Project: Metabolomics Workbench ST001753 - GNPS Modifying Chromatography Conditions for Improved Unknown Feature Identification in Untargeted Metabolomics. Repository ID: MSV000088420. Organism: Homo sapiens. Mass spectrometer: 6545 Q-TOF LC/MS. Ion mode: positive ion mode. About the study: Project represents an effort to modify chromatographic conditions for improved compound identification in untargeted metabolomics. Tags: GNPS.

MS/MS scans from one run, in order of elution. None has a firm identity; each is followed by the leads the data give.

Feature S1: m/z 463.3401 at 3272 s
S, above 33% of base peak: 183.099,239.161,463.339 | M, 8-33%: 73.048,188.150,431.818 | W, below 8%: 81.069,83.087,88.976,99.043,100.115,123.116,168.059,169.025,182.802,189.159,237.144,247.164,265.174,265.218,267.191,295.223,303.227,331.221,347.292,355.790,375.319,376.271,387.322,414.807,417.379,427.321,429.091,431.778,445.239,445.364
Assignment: By mass alone: 123.116 C9H15+, 81.069 C6H9+. No formula scored well. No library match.

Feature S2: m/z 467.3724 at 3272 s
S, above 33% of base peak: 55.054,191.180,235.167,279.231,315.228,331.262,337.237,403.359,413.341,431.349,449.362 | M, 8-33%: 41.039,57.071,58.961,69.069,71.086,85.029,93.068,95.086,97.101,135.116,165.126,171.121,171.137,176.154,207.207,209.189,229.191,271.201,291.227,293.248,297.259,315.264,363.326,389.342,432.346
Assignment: Best ion formula, uncertain: C28H51O5+. Estimated probability 0.79.
Fragment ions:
449.362 C28H49O4+
431.349 C28H47O3+
413.341 C28H45O2+
389.342 C26H45O2+
363.326 C24H43O2+
337.237 C20H33O4+
293.248 C19H33O2+
279.231 C18H31O2+
209.189 C14H25O+
191.180 C14H23+
171.137 C10H19O2+
165.126 C11H17O+
135.116 C10H15+
97.101 C7H13+
95.086 C7H11+
71.086 C5H11+
69.069 C5H9+
55.054 C4H7+
41.039 C3H5+
Candidates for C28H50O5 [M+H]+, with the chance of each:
CC(C)C(C)CCC(C)C1CC(O)C2C3C(O)C(O)C4(O)CC(O)CCC4(C)C3CCC12C (0.15)
CC(C)C(C)CCC(C)C1CC(O)C2C3CC(O)C4(O)CC(O)CCC4(C)C3C(O)CC12C (0.03)
CC(C)C(C)CCC(C)C1CCC2C3CC(O)C4(O)CC(O)CC(O)C4(C)C3C(O)CC12C (0.03)
not listed (0.79)

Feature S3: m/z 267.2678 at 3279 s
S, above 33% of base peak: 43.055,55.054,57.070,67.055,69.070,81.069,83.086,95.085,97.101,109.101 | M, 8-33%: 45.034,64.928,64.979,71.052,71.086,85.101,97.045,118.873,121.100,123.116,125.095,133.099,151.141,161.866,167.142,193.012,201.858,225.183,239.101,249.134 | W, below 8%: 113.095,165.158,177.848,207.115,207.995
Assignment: Composition C18H35O+; not identified further. Class: Fatty Acyls. Estimated probability 1.00.
Fragment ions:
167.142 C11H19O+
123.116 C9H15+
109.101 C8H13+
97.101 C7H13+
95.085 C7H11+
85.101 C6H13+
83.086 C6H11+
81.069 C6H9+
71.086 C5H11+
69.070 C5H9+
67.055 C5H7+
57.070 C4H9+
55.054 C4H7+
45.034 C2H5O+
43.055 C3H7+

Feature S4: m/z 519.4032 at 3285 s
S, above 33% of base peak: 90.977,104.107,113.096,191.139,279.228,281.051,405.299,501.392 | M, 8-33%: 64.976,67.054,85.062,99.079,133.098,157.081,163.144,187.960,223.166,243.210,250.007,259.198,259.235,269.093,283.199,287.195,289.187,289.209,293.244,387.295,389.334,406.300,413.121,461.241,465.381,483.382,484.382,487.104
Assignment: Best ion formula, uncertain: C32H55O5+. Some main peaks are unassigned, so the spectrum may be mixed.

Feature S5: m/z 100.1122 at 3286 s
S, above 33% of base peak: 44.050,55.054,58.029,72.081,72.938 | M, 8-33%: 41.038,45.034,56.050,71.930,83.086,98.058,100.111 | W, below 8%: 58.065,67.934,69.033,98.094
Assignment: Likely formula C6H13N ([M+H]+, ion C6H14N+). Estimated probability 0.97.
Fragment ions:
100.111 precursor
83.086 C6H11+
72.081 C4H10N+
58.065 C3H8N+
56.050 C3H6N+
55.054 C4H7+
44.050 C2H6N+
41.038 C3H5+
Candidates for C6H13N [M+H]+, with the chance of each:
CC1CCCCN1 (0.13)
Cyclohexylamine, NC1CCCCC1 (0.06)
2,5-dimethylpyrrolidine, CC1CCC(C)N1 (0.03)
not listed (0.78)

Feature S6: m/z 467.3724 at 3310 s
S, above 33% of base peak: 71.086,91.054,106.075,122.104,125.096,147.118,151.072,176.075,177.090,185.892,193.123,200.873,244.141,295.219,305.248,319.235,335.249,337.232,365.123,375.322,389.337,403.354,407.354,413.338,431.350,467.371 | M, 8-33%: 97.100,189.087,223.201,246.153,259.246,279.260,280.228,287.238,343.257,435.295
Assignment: Neutral losses: 2 H2O to 431.350, CH2O2 + H2O to 403.354. By mass alone: 125.096 C8H13O+, 91.054 C7H7+, 71.086 C5H11+. Commonly read as 91.054 (benzyl or tropylium), though other structures fit. No formula scored well. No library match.

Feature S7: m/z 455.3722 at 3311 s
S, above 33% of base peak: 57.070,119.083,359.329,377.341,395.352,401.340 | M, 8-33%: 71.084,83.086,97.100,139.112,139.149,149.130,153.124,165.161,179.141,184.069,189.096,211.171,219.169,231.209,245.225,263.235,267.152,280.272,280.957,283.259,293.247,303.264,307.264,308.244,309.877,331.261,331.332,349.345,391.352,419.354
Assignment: Neutral losses: 3 H2O to 401.340, C2H4O2 to 395.352. Formula candidates: C27H51O5+, score 0.66. If right, neutral C27H50O5, [M+H]+. If C27H51O5+: peaks explained: 401.340 C27H45O2+, 395.352 C25H47O3+, 377.341 C25H45O2+, 359.329 C25H43O+, 349.345 C24H45O+, 307.264 C20H35O2+, 293.247 C19H33O2+, 263.235 C18H31O+, 245.225 C18H29+, 139.112 C9H15O+, 97.100 C7H13+, 83.086 C6H11+, 71.084 C5H11+, 57.070 C4H9+. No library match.

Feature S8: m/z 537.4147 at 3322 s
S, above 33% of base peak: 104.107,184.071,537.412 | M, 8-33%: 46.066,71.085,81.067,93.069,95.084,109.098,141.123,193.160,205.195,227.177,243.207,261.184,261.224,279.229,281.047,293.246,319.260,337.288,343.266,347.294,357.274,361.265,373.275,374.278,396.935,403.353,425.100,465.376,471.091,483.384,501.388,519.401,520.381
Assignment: Neutral losses: 3 H2O to 483.384. By mass alone: 104.107 C5H14NO+, 93.069 C7H9+, 71.085 C5H11+, 46.066 C2H8N+. Commonly read as 104.107 (choline), though other structures fit. No formula scored well. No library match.

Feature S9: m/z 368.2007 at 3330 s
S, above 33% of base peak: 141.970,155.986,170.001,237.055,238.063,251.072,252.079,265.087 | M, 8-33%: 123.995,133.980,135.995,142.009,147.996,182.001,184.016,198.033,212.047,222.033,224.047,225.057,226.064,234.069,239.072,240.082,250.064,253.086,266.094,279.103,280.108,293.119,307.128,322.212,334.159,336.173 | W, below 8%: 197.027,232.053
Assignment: Formula candidates: C18H30N3O3S+, score 0.11. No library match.

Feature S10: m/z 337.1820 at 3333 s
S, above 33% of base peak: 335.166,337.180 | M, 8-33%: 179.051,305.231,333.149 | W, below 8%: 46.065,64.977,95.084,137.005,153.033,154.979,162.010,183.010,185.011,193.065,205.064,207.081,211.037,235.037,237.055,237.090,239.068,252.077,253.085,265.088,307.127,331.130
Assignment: Likely iron adduct ion: FeC18H33O2+. Estimated probability 0.80.

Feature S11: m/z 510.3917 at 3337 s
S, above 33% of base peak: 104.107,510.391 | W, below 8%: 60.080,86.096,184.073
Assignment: Likely formula C26H56NO6P ([M+H]+, ion C26H57NO6P+). Class: Glycerophospholipids. Estimated probability 0.97.
Fragment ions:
510.391 precursor
184.073 C5H15NO4P+
104.107 C5H14NO+
60.080 C3H10N+

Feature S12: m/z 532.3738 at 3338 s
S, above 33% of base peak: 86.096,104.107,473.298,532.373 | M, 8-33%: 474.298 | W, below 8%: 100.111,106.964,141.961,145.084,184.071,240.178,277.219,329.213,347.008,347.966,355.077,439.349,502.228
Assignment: Probably LPC O-18:0, C26H56NO6P, as [M+Na]+. Estimated probability 0.81.
Fragment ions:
532.373 precursor
473.298 C23H47NaO6P+
104.107 C5H14NO+
86.096 C5H12N+

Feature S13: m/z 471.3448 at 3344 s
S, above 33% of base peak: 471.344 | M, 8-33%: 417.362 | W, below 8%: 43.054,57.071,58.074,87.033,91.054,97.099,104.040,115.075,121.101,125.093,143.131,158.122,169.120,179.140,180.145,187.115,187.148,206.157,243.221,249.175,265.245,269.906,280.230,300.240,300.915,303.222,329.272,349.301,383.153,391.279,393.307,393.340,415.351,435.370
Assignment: Neutral losses: HCl to 435.370. By mass alone: 121.101 C9H13+, 115.075 C6H11O2+, 91.054 C7H7+, 57.071 C4H9+, 43.054 C3H7+. Commonly read as 91.054 (benzyl or tropylium), though other structures fit. No formula scored well. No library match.

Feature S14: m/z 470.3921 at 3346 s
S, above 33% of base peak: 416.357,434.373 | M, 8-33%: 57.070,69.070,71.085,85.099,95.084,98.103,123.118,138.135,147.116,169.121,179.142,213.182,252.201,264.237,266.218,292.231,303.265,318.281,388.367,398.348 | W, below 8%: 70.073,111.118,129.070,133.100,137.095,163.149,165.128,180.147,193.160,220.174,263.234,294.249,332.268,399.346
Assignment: By mass alone: 165.128 C11H17O+, 147.116 C11H15+, 133.100 C10H13+, 129.070 C10H9+, 71.085 C5H11+, 69.070 C5H9+, 57.070 C4H9+. No formula scored well. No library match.

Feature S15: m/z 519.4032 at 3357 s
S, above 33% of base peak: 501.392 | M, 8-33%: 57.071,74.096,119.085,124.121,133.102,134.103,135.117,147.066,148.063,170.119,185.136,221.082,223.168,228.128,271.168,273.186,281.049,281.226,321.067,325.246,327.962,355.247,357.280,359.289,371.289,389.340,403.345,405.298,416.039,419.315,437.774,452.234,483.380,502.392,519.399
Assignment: Best ion formula, uncertain: C32H55O5+.

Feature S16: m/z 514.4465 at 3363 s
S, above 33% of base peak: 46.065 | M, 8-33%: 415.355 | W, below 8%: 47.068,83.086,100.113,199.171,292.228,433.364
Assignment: By mass alone: 46.065 C2H8N+. Formula candidates: C30H60NO5+, score 0.83. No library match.
